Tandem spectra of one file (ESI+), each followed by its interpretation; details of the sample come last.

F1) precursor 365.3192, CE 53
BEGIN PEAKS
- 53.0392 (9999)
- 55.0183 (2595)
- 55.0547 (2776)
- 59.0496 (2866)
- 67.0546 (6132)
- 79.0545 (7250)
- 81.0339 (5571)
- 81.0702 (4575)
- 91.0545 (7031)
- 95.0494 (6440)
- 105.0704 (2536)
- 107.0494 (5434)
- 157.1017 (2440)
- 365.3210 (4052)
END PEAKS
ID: Candidate ion formulas, none certain: C27H41+ 0.51. If C27H41+: peaks explained: 157.1017 C12H13+, 105.0704 C8H9+, 91.0545 C7H7+, 81.0702 C6H9+, 79.0545 C6H7+, 67.0546 C5H7+, 55.0547 C4H7+, 53.0392 C4H5+. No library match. The spectrum may be mixed. It comes off at 1.0 min.

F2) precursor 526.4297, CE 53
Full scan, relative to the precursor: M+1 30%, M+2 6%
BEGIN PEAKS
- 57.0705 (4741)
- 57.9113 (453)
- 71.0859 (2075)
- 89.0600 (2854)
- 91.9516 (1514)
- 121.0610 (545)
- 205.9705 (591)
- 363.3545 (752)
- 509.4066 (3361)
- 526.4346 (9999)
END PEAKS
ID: Likely formula C27H56O8 ([M+NH4]+, ion C27H60NO8+). Likely class: Organooxygen compounds. Estimated probability 0.85. It comes off at 1.0 min.
Annotated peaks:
  m/z 57.0705 C4H9+
  m/z 71.0859 C5H11+
  m/z 509.4066 C27H57O8+ (NH3 lost)
  m/z 526.4346 C27H60NO8+ (precursor)
Ranked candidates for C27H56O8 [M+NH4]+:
  CCCCCCCCCCCCCOCCOCCOCCOCCOCCOCCOCCO 51%
  CC(C)CCCCCCCCCCOCCOCCOCCOCCOCCOCCOCCO 10%
  other 39%

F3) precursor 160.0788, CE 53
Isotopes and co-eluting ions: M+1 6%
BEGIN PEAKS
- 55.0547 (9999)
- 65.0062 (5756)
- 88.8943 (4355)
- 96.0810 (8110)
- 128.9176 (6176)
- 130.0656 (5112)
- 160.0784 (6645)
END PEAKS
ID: Best ion formula, uncertain: C7H14NOS+. Estimated probability 0.66. It comes off at 1.1 min.
Annotated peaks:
  m/z 55.0547 C4H7+
  m/z 65.0062 CH5OS+ (C6H9N lost)
  m/z 96.0810 C6H10N+ (CH4OS lost)
  m/z 160.0784 C7H14NOS+ (precursor)
Ranked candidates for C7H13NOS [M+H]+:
  6-methylsulfinylhexanenitrile, C[S+]([O-])CCCCCC#N 7%
  2-(4,5-dihydro-1,3-thiazol-2-yl)butan-1-ol, CCC(CO)C1=NCCS1 (in silico) 5%
  CCC1(CCO)NC=CS1 (in silico) 3%
  other 85%

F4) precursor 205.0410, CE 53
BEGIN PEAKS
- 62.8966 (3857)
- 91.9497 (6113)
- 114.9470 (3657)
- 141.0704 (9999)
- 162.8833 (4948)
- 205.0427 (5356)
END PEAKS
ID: Reads as inorganic or metal-containing ion. Estimated probability 0.65. The spectrum may be mixed. It comes off at 1.2 min.

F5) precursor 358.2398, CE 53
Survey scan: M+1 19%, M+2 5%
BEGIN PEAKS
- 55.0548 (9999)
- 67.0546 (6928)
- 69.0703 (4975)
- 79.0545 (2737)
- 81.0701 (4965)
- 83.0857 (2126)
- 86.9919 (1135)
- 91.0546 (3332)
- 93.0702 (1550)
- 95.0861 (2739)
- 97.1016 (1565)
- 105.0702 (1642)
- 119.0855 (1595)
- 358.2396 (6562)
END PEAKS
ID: Candidate ion formulas, none certain: C19H36NO3S+ 0.77. If right, neutral C19H35NO3S, [M+H]+. If C19H36NO3S+: main product ions: 119.0855 C9H11+, 105.0702 C8H9+, 97.1016 C7H13+, 95.0861 C7H11+, 93.0702 C7H9+, 91.0546 C7H7+, 83.0857 C6H11+, 81.0701 C6H9+, 79.0545 C6H7+, 69.0703 C5H9+, 67.0546 C5H7+, 55.0548 C4H7+. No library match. It comes off at 1.2 min.

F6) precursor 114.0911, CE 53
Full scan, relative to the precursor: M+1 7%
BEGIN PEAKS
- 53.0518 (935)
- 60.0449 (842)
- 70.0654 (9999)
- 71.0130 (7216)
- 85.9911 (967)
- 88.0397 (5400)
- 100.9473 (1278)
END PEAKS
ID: Ion formula C6H12NO+; adduct and structure open. Much of the strong signal is not assigned to this ion. It comes off at 1.2 min.

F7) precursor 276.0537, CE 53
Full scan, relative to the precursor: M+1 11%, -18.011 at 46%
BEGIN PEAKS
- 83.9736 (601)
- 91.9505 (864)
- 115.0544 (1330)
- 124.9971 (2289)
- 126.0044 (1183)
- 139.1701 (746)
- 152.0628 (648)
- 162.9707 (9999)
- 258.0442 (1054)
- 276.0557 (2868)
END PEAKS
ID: Mass differences fit H2O to 258.0442. Formula: undetermined. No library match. It comes off at 1.3 min.

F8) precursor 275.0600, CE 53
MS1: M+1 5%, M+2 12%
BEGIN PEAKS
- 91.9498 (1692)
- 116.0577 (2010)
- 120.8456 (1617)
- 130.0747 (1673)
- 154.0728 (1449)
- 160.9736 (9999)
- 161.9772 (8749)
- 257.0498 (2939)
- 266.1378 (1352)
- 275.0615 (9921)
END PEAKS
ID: Reads as inorganic or metal-containing ion. Estimated probability 0.80. It comes off at 1.3 min.

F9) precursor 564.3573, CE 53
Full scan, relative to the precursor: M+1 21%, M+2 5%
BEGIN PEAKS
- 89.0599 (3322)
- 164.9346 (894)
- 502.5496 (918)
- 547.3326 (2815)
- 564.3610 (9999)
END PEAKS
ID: Likely dodecaethylene glycol, OCCOCCOCCOCCOCCOCCOCCOCCOCCOCCOCCOCCO (C24H50O13, [M+NH4]+). Estimated probability 0.80. It comes off at 2.3 min.
Annotated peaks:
  m/z 89.0599 C4H9O2+
  m/z 547.3326 C24H51O13+ (NH3 lost)
  m/z 564.3610 C24H54NO13+ (precursor)
Ranked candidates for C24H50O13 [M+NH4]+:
  dodecaethylene glycol, OCCOCCOCCOCCOCCOCCOCCOCCOCCOCCOCCOCCO 80%
  other 20%

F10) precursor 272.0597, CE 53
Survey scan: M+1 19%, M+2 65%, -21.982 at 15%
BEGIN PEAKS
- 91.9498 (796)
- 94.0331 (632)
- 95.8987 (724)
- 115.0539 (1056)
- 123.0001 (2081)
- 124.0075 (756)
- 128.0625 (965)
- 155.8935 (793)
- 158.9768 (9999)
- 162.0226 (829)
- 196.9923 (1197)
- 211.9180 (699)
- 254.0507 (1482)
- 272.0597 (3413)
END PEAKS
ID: Likely formula C13H15Cl2NO ([M+H]+, ion C13H16Cl2NO+). Estimated probability 0.76. It comes off at 2.3 min.
Annotated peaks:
  m/z 115.0539 C9H7+
  m/z 123.0001 C7H4Cl+
  m/z 158.9768 C7H5Cl2+
  m/z 196.9923 C10H7Cl2+ (C3H9NO lost)
  m/z 254.0507 C13H14Cl2N+ (H2O lost)
  m/z 272.0597 C13H16Cl2NO+ (precursor)
Ranked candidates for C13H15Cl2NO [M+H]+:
  CNC1(c2cccc(Cl)c2Cl)CCCCC1=O (in silico) 9%
  CNC1(c2ccc(Cl)c(Cl)c2)CCCCC1=O (in silico) 5%
  other 86%

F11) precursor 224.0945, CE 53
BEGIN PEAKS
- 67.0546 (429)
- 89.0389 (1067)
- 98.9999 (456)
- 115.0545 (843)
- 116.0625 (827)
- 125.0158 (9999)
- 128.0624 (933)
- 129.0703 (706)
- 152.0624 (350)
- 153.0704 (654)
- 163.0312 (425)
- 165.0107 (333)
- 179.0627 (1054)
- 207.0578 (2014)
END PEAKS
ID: Formula: undetermined. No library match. The spectrum may be mixed. It comes off at 2.4 min.

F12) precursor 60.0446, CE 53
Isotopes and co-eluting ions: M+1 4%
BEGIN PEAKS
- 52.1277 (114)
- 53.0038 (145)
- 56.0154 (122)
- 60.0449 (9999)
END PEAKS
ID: Ion formula C2H6NO+; adduct and structure open. May be an in-source fragment. It comes off at 2.5 min.

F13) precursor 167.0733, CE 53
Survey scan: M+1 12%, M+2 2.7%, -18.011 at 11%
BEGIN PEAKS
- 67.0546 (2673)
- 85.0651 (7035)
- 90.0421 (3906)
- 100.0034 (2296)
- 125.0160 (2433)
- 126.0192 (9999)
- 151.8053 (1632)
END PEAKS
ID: Formula: undetermined. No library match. It comes off at 2.5 min.

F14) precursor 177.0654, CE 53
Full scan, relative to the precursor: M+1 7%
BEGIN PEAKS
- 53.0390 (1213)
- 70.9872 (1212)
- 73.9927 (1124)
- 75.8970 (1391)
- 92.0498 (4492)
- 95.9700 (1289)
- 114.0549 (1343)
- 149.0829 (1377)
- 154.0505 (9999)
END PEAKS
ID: Best ion formula, uncertain: C9H9N2O2+. This ion alone may not settle the call. Much of the strong signal is not assigned to this ion. It comes off at 2.6 min.

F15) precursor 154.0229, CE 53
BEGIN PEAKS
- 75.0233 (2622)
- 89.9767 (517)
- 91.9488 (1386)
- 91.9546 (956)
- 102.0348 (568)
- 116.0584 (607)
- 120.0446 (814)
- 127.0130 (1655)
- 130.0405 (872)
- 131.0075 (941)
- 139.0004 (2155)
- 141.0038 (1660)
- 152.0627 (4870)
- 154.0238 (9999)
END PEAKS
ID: Mass differences fit HCN to 127.0130. Formula: undetermined. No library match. It comes off at 3.0 min.

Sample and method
Sample origin: Rattus norvegicus
MS platform: Thermo Q Exactive Orbitrap
This injection: treatment: fluoxetine; material: serum; time: 3 weeks treatment; dose: 15 mg/kg/day; health: chronic social isolation (depression model); chromatography: HILIC; SeQuant ZIC-HILIC (150 x 2.1mm,5um)
Data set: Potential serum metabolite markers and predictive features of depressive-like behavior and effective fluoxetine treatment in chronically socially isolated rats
